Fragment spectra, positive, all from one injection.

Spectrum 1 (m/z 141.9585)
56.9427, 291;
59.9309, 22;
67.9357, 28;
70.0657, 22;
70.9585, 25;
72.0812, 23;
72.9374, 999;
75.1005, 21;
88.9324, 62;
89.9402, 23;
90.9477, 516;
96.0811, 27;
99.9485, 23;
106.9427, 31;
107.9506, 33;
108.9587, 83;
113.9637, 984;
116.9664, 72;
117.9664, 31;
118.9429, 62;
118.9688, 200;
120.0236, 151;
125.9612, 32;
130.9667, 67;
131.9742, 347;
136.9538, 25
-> Likely inorganic or metal-containing ion. Confidence 0.80. Observed at 2.0 min.

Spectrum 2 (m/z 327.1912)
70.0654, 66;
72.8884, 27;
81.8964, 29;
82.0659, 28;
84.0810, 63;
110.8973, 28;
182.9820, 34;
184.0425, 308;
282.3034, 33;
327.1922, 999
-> By mass alone: 84.0810 C5H10N+, 82.0659 C5H8N+, 70.0654 C4H8N+. Formula: undetermined. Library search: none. Observed at 2.1 min.

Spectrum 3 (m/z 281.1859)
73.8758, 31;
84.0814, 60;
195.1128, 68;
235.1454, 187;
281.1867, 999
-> Best ion formula, uncertain: C15H25N2O3+. A better scan would help confirm this. Observed at 2.1 min.

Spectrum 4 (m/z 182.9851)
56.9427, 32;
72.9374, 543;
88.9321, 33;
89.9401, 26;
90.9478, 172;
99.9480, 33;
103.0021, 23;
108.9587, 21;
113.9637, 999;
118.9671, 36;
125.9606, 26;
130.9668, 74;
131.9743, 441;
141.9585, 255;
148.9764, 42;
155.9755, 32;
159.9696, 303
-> Likely inorganic or metal-containing ion. Confidence 0.80. Observed at 2.1 min.

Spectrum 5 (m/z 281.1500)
69.0705, 91 "C5H9+";
84.0808, 168 "C5H10N+";
152.8263, 98;
235.1440, 217 "C13H19N2O2+";
281.1497, 999 "C14H21N2O4+ (precursor)"
-> [M+H]+ of C14H20N2O4; probably Tyrosyl-Valine, CC(C)C(NC(=O)C(N)Cc1ccc(O)cc1)C(=O)O or a near isomer. A better scan would help confirm this. Confidence 0.72. Observed at 2.1 min.
Possible structures for C14H20N2O4 [M+H]+ (probability): Tyrosyl-Valine, CC(C)C(NC(=O)C(N)Cc1ccc(O)cc1)C(=O)O, p=0.72; something else, p=0.28

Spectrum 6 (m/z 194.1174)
58.0656, 186 "C3H8N+";
107.0492, 31 "C7H7O+";
135.0441, 600 "C8H7O2+";
136.0474, 18;
194.1176, 999 "C11H16NO2+ (precursor)"
-> Tentatively (4-carboxyphenyl)methyl-trimethylazanium, C[N+](C)(C)Cc1ccc(C(=O)O)cc1 or a related isomer (C11H16NO2, [M]+). Confidence 0.52. Observed at 2.1 min.
Possible structures for C11H16NO2 [M]+ (probability): (4-carboxyphenyl)methyl-trimethylazanium, C[N+](C)(C)Cc1ccc(C(=O)O)cc1, p=0.48; (3-carboxyphenyl)methyl-trimethylazanium, C[N+](C)(C)Cc1cccc(C(=O)O)c1, p=0.06; something else, p=0.46

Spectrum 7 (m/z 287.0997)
84.0809, 105 "C5H10N+";
86.0964, 55 "C5H12N+";
103.0898, 64;
128.1069, 109 "C7H14NO+";
176.2130, 54;
287.1008, 999 "C13H16N2NaO4+ (precursor)"
-> Best ion formula, uncertain: C13H16N2NaO4+. This ion alone may not settle the call. Confidence 0.78. Observed at 2.1 min.

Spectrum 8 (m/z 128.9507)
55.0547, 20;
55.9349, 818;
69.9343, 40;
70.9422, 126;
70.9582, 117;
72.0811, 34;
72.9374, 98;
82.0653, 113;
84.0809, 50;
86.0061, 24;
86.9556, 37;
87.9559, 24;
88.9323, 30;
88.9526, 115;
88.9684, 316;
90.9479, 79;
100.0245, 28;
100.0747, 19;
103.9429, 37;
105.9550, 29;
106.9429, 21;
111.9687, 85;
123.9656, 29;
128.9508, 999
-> Likely inorganic or metal-containing ion. Confidence 0.80. Observed at 2.1 min.

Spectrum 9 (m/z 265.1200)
60.9440, 31;
65.0968, 33;
70.0654, 54 "C4H8N+";
84.0809, 48 "C5H10N+";
90.0195, 34 "C2H4NO3+";
97.0519, 31;
114.9978, 35;
126.1243, 35;
189.1026, 175 "C11H13N2O+";
208.8815, 44;
219.1127, 80 "C12H15N2O2+";
221.0928, 332 "C11H13N2O3+";
224.0562, 36;
247.0724, 76;
247.1072, 309 "C13H15N2O3+";
265.1184, 999 "C13H17N2O4+ (precursor)"
-> Best ion formula, uncertain: C13H17N2O4+. Confidence 0.79. Observed at 2.1 min.

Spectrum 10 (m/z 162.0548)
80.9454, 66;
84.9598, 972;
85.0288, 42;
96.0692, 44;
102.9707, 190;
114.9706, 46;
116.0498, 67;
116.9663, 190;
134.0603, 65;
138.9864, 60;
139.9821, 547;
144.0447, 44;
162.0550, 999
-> Reads as magnesium adduct ion (MgC3H12N3OS+). Confidence 0.56. Observed at 2.1 min.

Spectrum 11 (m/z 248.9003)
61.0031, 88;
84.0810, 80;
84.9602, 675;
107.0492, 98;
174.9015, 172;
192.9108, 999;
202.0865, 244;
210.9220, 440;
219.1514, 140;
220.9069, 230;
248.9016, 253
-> Likely inorganic or metal-containing ion. Confidence 0.80. Observed at 2.1 min.

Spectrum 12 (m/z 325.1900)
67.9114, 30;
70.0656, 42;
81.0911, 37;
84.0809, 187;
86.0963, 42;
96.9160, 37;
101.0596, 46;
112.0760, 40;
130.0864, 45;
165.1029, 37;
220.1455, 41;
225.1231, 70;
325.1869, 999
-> By mass alone: 165.1029 C9H13N2O+, 130.0864 C6H12NO2+, 112.0760 C6H10NO+, 101.0596 C5H9O2+, 86.0963 C5H12N+, 84.0809 C5H10N+, 70.0656 C4H8N+. Formula: undetermined. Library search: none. Observed at 2.1 min.

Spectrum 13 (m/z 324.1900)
84.0808, 118 "C5H10N+";
97.0172, 52;
147.0915, 250 "C9H11N2+";
149.0710, 80 "C8H9N2O+";
165.1019, 380 "C9H13N2O+";
202.8746, 56;
211.1080, 66 "C10H15N2O3+";
259.7332, 53;
278.1872, 60 "C15H24N3O2+";
280.1655, 79 "C14H22N3O3+";
324.1907, 999 "C16H26N3O4+ (precursor)"
-> Likely formula C16H25N3O4 ([M+H]+, ion C16H26N3O4+). Class: Carboxylic acids and derivatives. Confidence 0.76. Observed at 2.2 min.

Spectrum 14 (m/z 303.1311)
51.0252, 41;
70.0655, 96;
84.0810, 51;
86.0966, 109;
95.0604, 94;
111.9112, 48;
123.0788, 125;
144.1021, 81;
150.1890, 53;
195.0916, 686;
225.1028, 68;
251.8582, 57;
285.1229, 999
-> By mass alone: 144.1021 C7H14NO2+, 95.0604 C5H7N2+, 86.0966 C5H12N+, 84.0810 C5H10N+, 70.0655 C4H8N+. Formula: undetermined. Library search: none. Observed at 2.2 min.

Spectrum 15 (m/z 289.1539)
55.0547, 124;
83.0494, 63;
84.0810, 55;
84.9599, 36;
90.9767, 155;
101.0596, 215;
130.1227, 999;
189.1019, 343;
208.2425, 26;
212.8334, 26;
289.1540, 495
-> Ranked ion formulas (unconfirmed): C16H21N2O3+ 0.89. Top candidate: [M+H]+ of C16H20N2O3. If C16H21N2O3+: assigned ions: 189.1019 C11H13N2O+, 130.1227 C7H16NO+, 101.0596 C5H9O2+, 84.0810 C5H10N+, 83.0494 C5H7O+, 55.0547 C4H7+. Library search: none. Observed at 2.2 min.

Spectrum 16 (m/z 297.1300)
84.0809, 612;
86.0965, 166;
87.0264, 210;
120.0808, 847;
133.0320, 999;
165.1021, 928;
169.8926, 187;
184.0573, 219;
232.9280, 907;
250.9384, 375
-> By mass alone: 86.0965 C5H12N+, 84.0809 C5H10N+. Formula: undetermined. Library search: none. Observed at 2.2 min.

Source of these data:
Source: Rattus norvegicus
Instrument: Q Exactive
Preparation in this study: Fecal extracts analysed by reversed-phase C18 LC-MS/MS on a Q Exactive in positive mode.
Material: feces
Treatment: prebiotic diet
Study: ONR Primary - Rat - fecal
Repository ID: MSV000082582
